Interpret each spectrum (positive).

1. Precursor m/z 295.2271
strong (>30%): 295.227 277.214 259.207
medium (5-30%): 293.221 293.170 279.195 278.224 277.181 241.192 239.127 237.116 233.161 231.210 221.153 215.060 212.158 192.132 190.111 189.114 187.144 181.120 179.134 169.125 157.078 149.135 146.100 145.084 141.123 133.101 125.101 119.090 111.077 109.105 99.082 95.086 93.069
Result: Composition C18H31O3+; not identified further. RT = 322 s

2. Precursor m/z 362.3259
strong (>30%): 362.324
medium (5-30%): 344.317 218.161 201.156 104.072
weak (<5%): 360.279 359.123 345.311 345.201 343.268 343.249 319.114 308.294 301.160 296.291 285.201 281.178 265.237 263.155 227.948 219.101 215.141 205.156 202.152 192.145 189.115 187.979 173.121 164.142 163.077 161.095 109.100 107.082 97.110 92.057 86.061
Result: Tentative composition C20H44NO4+. This scan alone may not settle the call. RT = 323 s

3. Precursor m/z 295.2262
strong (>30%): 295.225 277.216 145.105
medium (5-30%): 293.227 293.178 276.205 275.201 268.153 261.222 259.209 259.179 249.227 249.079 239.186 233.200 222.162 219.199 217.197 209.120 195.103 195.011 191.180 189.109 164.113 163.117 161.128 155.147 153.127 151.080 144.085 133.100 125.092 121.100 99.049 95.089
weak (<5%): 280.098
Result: Composition C18H31O3+; not identified further. Much of the strong signal is not assigned to this ion. RT = 324 s

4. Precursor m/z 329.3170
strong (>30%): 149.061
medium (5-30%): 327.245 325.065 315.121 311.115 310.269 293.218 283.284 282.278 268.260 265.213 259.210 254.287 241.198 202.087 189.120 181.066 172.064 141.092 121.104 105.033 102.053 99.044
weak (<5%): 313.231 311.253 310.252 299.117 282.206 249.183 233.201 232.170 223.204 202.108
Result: Tentative composition C19H41N2O2+. This scan alone may not settle the call. RT = 325 s

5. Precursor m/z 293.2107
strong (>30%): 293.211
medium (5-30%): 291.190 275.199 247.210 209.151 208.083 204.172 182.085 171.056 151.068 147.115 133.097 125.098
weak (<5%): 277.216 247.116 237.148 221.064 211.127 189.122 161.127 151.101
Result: Ion C18H29O3+, likely [M+H]+ of C18H28O3; structure open. RT = 330 s

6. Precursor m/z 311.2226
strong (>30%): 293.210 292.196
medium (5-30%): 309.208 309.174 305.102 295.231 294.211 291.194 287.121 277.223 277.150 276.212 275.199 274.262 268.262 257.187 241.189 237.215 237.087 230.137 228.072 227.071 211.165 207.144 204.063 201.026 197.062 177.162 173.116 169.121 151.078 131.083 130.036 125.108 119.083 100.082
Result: Tentative composition C18H31O4+. Much of the strong signal is not assigned to this ion. RT = 331 s

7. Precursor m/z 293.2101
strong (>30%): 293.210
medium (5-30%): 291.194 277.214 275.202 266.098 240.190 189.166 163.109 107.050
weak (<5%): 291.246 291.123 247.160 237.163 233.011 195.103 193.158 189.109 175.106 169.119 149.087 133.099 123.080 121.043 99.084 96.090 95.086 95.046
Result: Ion C18H29O3+, likely [M+H]+ of C18H28O3; structure open. RT = 331 s

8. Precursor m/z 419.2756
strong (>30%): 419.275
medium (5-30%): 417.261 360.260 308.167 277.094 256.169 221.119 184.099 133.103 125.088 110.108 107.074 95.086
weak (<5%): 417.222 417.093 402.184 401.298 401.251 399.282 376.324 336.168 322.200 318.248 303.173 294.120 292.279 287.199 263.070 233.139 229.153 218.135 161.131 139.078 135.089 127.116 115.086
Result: Tentative composition C25H39O5+. This scan alone may not settle the call. RT = 333 s

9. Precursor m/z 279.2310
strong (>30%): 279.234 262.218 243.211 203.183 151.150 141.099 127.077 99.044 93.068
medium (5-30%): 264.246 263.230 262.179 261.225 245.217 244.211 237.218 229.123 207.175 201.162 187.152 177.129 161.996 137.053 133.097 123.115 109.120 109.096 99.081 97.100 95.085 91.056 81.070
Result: Composition C18H31O2+; not identified further. Much of the strong signal is not assigned to this ion. RT = 334 s

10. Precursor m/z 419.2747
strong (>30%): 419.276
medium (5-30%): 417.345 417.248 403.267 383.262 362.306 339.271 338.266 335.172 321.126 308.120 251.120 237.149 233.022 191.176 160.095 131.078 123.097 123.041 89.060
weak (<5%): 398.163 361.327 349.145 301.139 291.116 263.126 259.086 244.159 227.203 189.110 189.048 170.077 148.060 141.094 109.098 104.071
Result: Tentative composition C25H39O5+. This scan alone may not settle the call. RT = 334 s

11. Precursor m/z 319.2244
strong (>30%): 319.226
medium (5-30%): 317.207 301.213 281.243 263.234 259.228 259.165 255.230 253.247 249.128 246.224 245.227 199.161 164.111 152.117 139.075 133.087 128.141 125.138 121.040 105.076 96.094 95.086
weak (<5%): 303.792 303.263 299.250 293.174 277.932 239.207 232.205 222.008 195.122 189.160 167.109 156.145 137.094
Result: Tentative composition C20H31O3+. This scan alone may not settle the call. RT = 335 s

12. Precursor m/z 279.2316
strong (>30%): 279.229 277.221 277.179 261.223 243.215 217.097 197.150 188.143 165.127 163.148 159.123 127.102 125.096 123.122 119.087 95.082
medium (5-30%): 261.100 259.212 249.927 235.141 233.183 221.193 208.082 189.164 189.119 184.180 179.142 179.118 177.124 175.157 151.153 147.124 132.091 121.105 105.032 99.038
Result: Low-mass fragments fit 163.148 C12H19+, 119.087 C9H11+. RT = 336 s

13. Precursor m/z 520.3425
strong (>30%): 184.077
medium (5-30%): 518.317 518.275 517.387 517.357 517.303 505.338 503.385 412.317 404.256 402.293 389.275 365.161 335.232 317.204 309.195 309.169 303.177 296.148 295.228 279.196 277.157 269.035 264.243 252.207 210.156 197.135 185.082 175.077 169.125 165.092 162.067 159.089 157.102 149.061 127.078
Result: A weak lead: LPC 18:2, C26H50NO7P, [M+H]+. This scan alone may not settle the call. RT = 337 s.
Assigned peaks: m/z 149.061 C9H9O2+; m/z 157.102 C12H13+; m/z 165.092 C10H13O2+; m/z 184.077 C12H10NO+; m/z 279.196 C17H27O3+; m/z 295.228 C18H31O3+; m/z 335.232 C17H36O4P+ loss of C9H15NO3; m/z 404.256 C20H39NO5P+ loss of C6H12O2; m/z 412.317 C20H47NO5P+ loss of C6H4O2

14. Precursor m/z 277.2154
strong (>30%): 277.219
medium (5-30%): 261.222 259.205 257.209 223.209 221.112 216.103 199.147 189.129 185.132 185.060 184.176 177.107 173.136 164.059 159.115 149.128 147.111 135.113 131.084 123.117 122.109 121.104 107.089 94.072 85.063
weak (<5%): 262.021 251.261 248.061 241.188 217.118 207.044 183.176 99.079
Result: Losses from the precursor: H2O to 259.205, HF to 257.209. Low-mass fragments fit 123.117 C9H15+. RT = 338 s

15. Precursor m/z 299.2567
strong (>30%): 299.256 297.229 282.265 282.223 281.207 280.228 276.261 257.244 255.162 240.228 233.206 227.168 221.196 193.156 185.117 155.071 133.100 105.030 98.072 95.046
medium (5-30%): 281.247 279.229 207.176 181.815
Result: Tentative composition C18H35O3+. Another ion of the same compound would help confirm this. Much of the strong signal is not assigned to this ion. RT = 338 s

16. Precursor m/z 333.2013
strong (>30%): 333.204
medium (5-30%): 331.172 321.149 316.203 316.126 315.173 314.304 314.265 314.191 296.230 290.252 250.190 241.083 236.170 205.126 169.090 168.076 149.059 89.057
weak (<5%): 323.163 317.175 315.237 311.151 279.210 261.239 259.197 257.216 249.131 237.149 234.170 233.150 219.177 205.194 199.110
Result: Composition C18H30NaO4+; not identified further. Another ion of the same compound would help confirm this. RT = 338 s

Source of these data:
Species: Homo sapiens
MS platform: maXis
Preparation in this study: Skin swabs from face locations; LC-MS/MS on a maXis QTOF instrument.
Sample: time: day 1, 8 hours after first use; material: facial skin swab; treatment: Colgate facial cleanser
Project: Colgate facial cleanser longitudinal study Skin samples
Keywords: Facial cleanser, skin, temporal
Accession: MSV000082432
